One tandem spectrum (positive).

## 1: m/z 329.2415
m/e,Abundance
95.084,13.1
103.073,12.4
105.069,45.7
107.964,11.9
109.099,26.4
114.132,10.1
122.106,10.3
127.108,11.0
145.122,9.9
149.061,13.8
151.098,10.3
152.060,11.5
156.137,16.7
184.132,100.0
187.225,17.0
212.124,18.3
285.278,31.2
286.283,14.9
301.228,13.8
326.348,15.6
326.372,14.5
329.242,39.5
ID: Best ion formula, uncertain: C17H33N2O4+. The call may need more than this one scan. Confidence 0.62. Elutes at 848 s.
Structure candidates for C17H32N2O4 [M+H]+, most likely first: 5-amino-2-(dodecanoylamino)-5-oxopentanoic acid, CCCCCCCCCCCC(=O)NC(CCC(N)=O)C(=O)O 28%; none of these 72%
Peak assignments: 95.084 C7H11+; 103.073 C5H11O2+; 105.069 C8H9+; 109.099 C8H13+; 145.122 C8H17O2+; 156.137 C9H18NO+; 184.132 C10H18NO2+; 212.124 C11H18NO3+; 329.242 C17H33N2O4+ precursor

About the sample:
Organism or sample type: Xenorhabdus
Acquired on: impact
Preparation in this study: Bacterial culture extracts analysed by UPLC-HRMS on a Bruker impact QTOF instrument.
Dataset: Xenorhabdus Photorhabdus GoetheUni
